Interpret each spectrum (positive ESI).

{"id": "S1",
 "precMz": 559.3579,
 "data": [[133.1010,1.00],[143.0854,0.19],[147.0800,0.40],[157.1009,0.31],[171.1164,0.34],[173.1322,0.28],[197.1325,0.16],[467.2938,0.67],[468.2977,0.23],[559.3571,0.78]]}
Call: Tentative composition C40H47O2+. Confidence 0.59. tR 1075 s.
Assigned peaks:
  559.3571 C40H47O2+ precursor
  467.2938 C33H39O2+ (loss of C7H8)
  197.1325 C15H17+
  173.1322 C13H17+
  171.1164 C13H15+
  157.1009 C12H13+
  147.0800 C10H11O+
  143.0854 C11H11+
  133.1010 C10H13+

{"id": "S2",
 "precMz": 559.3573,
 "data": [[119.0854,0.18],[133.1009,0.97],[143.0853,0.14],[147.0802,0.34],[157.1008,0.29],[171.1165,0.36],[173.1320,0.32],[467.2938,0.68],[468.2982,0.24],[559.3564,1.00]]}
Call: Tentative composition C40H47O2+. Confidence 0.59. tR 1077 s.
Assigned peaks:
  559.3564 C40H47O2+ precursor
  467.2938 C33H39O2+ (loss of C7H8)
  173.1320 C13H17+
  171.1165 C13H15+
  157.1008 C12H13+
  147.0802 C10H11O+
  143.0853 C11H11+
  133.1009 C10H13+
  119.0854 C9H11+

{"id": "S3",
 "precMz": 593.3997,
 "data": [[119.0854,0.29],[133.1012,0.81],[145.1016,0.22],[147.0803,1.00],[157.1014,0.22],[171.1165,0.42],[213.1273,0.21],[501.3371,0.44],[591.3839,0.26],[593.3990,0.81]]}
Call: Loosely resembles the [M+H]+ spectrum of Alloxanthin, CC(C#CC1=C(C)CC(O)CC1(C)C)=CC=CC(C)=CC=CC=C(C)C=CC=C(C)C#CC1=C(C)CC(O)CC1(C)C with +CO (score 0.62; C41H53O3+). Formula candidates: C41H53O3+ (100% of fragment height); C29H57N2O10+ (100% of fragment height). Small ions: 171.1165 C13H15+, 157.1014 C12H13+, 145.1016 C11H13+, 133.1012 C10H13+, 119.0854 C9H11+. tR 1073 s.

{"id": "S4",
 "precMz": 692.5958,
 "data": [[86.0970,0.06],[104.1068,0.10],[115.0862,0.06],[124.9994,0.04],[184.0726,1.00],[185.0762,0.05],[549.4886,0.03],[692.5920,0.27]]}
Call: Small ions: 115.0862 C5H11N2O+, 104.1068 C5H14NO+. tR 1042 s.

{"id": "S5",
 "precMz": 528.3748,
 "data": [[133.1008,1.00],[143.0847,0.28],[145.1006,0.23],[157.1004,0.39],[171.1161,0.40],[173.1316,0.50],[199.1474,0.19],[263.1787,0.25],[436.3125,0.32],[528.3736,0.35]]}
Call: Small ions: 173.1316 C13H17+, 171.1161 C13H15+, 157.1004 C12H13+, 145.1006 C11H13+, 143.0847 C11H11+, 133.1008 C10H13+. tR 1161 s.

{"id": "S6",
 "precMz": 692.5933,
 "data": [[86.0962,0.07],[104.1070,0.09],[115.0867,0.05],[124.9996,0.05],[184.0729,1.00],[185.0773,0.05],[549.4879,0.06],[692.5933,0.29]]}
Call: Small ions: 115.0867 C5H11N2O+, 104.1070 C5H14NO+, 86.0962 C5H12N+. tR 1043 s.

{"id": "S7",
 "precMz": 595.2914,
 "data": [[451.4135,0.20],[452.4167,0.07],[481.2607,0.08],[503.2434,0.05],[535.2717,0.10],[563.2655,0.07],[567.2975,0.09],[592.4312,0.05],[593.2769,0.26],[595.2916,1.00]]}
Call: Tentative composition C35H39N4O5+. tR 1004 s.

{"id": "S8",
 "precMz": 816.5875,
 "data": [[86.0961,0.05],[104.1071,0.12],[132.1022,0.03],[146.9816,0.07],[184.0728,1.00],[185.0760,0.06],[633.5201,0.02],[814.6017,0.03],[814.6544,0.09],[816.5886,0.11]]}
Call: Tentative composition C46H84NNaO7P+. Class: Glycerophospholipids. Confidence 0.57. tR 1100 s.
Assigned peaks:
  816.5886 C46H84NNaO7P+ precursor
  146.9816 C2H5NaO4P+
  104.1071 C5H14NO+
  86.0961 C5H12N+

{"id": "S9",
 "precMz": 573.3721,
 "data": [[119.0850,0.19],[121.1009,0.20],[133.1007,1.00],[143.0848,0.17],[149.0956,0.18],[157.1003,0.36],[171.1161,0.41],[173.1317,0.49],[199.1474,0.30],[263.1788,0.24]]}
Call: Tentative composition C41H49O2+. Confidence 0.56. tR 1158 s.
Assigned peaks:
  263.1788 C20H23+
  199.1474 C15H19+
  173.1317 C13H17+
  171.1161 C13H15+
  157.1003 C12H13+
  149.0956 C10H13O+
  143.0848 C11H11+
  133.1007 C10H13+
  121.1009 C9H13+
  119.0850 C9H11+

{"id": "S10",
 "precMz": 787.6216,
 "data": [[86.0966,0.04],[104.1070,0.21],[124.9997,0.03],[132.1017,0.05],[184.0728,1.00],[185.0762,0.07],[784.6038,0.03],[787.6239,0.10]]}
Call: Small ions: 132.1017 C6H14NO2+, 104.1070 C5H14NO+. Possible markers: 104.1070 (choline). tR 1071 s.

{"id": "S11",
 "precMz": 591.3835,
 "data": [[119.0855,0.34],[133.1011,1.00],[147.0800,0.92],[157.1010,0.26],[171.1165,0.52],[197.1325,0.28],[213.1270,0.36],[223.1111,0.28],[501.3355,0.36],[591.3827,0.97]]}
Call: Formula candidates: C41H51O3+ (100% of fragment height). The first would be C41H50O3 as [M+H]+. If C41H51O3+: peaks explained: 501.3355 C34H45O3+, 223.1111 C16H15O+, 213.1270 C15H17O+, 197.1325 C15H17+, 171.1165 C13H15+, 157.1010 C12H13+, 147.0800 C10H11O+, 133.1011 C10H13+, 119.0855 C9H11+. tR 1072 s.

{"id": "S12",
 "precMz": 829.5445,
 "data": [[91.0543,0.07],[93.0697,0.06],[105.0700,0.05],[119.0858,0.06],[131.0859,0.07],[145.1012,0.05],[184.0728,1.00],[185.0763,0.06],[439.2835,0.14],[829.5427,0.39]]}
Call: Small ions: 131.0859 C10H11+, 119.0858 C9H11+, 105.0700 C8H9+, 93.0697 C7H9+, 91.0543 C7H7+. tR 1017 s.

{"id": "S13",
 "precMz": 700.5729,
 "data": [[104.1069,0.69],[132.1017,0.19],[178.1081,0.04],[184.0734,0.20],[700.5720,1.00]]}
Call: Tentative composition C40H78NO8+. tR 1062 s.
Assigned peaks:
  700.5720 C40H78NO8+ precursor
  184.0734 C9H12O4+•
  132.1017 C6H14NO2+
  104.1069 C5H14NO+

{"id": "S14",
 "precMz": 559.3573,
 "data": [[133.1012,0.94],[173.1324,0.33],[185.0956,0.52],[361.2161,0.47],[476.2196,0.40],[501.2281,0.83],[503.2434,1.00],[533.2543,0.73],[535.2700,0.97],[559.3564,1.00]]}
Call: Small ions: 173.1324 C13H17+, 133.1012 C10H13+. tR 1013 s.

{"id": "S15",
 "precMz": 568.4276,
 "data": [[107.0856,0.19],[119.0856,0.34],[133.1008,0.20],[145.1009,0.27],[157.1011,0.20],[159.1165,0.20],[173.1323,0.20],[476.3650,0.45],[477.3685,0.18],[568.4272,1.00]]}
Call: Formula candidates: C36H59NO2P+ (95% of fragment height). Small ions: 173.1323 C13H17+, 159.1165 C12H15+, 157.1011 C12H13+, 145.1009 C11H13+, 133.1008 C10H13+, 119.0856 C9H11+, 107.0856 C8H11+. tR 1002 s.

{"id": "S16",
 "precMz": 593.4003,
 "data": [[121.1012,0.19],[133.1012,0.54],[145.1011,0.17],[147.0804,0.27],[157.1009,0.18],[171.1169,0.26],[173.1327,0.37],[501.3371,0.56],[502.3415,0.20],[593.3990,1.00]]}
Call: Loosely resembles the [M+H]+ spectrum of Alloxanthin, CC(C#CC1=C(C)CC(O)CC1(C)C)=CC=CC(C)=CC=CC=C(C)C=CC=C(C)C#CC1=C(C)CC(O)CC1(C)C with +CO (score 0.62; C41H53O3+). Formula candidates: C29H57N2O10+ (95% of fragment height); C41H53O3+ (100% of fragment height). Small ions: 173.1327 C13H17+, 171.1169 C13H15+, 157.1009 C12H13+, 145.1011 C11H13+, 133.1012 C10H13+, 121.1012 C9H13+. tR 1067 s.

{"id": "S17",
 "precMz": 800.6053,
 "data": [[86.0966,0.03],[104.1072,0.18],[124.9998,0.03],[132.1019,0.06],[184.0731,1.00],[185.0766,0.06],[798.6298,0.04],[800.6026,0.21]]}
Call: Small ions: 132.1019 C6H14NO2+, 104.1072 C5H14NO+. Possible markers: 104.1072 (choline). tR 1050 s.

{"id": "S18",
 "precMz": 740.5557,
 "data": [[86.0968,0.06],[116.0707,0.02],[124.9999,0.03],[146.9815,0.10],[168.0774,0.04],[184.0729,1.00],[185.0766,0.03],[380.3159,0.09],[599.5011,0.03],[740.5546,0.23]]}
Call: Likely the lipid PC O-34:4 (C42H78NO7P, [M+H]+). Confidence 0.86. tR 1028 s.
Assigned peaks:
  740.5546 C42H79NO7P+ precursor
  380.3159 C23H42NO3+
  184.0729 C5H15NO4P+
  168.0774 C5H15NO3P+
  86.0968 C5H12N+

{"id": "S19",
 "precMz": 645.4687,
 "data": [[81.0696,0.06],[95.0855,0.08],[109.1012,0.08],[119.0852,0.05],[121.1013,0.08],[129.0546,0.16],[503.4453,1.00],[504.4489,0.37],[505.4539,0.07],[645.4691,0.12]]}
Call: Tentative composition C37H66NaO7+. Confidence 0.52. tR 1056 s.
Assigned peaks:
  645.4691 C37H66NaO7+ precursor
  503.4453 C33H59O3+
  129.0546 C6H9O3+
  121.1013 C9H13+
  119.0852 C9H11+
  109.1012 C8H13+
  95.0855 C7H11+
  81.0696 C6H9+

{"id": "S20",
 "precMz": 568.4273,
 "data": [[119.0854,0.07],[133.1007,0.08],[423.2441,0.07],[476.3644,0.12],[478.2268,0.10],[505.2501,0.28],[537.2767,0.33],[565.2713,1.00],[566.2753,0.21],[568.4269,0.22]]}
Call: Small ions: 133.1007 C10H13+, 119.0854 C9H11+. tR 1009 s.

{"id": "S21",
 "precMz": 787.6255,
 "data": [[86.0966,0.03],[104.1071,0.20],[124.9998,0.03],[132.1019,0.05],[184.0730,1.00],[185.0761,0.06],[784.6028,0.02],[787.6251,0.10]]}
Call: Small ions: 132.1019 C6H14NO2+, 104.1071 C5H14NO+. Possible markers: 104.1071 (choline). tR 1074 s.

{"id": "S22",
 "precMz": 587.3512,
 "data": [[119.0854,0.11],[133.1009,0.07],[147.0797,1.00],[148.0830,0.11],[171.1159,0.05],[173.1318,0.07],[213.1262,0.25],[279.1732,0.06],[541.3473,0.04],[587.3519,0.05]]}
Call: Small ions: 173.1318 C13H17+, 133.1009 C10H13+, 119.0854 C9H11+. tR 1157 s.

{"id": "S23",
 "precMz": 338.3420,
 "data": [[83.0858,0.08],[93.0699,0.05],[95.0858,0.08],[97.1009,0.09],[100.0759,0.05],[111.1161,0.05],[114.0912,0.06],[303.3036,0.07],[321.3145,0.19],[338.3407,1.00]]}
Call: Likely formula C22H43NO ([M+H]+, ion C22H44NO+). Confidence 0.92. tR 1080 s.
Assigned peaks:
  338.3407 C22H44NO+ precursor
  321.3145 C22H41O+ (loss of NH3)
  303.3036 C22H39+ (loss of H2O + NH3)
  114.0912 C6H12NO+
  111.1161 C8H15+
  100.0759 C5H10NO+
  97.1009 C7H13+
  95.0858 C7H11+
  93.0699 C7H9+
  83.0858 C6H11+

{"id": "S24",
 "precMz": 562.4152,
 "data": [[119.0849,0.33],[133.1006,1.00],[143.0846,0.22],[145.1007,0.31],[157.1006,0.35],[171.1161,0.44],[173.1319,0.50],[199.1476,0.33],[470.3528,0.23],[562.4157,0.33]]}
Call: Tentative composition C41H53O+. What was isolated is the M+1 isotope of that ion. Confidence 0.51. tR 1164 s.

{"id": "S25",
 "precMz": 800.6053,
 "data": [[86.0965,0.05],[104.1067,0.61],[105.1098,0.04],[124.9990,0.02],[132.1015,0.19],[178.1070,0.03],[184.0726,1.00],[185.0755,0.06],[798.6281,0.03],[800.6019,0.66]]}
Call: Small ions: 132.1015 C6H14NO2+, 104.1067 C5H14NO+, 86.0965 C5H12N+. Possible markers: 104.1067 (choline). tR 1051 s.

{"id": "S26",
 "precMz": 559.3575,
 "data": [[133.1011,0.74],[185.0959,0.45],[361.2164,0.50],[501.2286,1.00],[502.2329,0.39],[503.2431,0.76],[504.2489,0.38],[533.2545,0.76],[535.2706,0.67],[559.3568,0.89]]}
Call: Small ions: 133.1011 C10H13+. tR 1014 s.

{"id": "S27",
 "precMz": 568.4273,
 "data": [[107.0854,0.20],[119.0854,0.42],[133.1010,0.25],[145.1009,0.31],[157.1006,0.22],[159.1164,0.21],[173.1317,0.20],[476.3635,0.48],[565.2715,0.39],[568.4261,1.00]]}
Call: Small ions: 173.1317 C13H17+, 159.1164 C12H15+, 157.1006 C12H13+, 145.1009 C11H13+, 133.1010 C10H13+, 119.0854 C9H11+, 107.0854 C8H11+. tR 1005 s.

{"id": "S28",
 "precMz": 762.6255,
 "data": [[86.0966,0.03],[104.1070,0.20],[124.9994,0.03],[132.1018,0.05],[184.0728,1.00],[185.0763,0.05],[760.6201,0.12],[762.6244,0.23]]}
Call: Tentatively the lipid PC O-35:1 (C43H86NO7P, [M+H]+). What was isolated is the M+2 isotope of that ion. Confidence 0.59. tR 1084 s.

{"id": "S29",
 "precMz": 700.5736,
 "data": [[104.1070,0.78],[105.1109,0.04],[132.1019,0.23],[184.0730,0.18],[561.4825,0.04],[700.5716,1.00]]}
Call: Tentative composition C40H78NO8+. tR 1064 s.
Assigned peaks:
  700.5716 C40H78NO8+ precursor
  184.0730 C9H12O4+•
  132.1019 C6H14NO2+
  104.1070 C5H14NO+

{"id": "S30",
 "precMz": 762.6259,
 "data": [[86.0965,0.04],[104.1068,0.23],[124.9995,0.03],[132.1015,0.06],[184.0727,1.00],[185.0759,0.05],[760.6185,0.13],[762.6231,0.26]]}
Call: Tentatively the lipid PC O-35:1 (C43H86NO7P, [M+H]+). What was isolated is the M+2 isotope of that ion. Confidence 0.65. tR 1085 s.

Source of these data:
Species: Stylissa (sponge)
Preparation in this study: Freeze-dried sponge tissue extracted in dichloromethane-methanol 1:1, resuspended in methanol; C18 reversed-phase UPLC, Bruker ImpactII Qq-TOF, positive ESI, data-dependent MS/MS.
Run details: material: frozen sponge tissue; extract: dichloromethane-methanol (1:1); setting: Guam; method: C18 reversed phase, positive ESI, Bruker ImpactII Qq-TOF
Study: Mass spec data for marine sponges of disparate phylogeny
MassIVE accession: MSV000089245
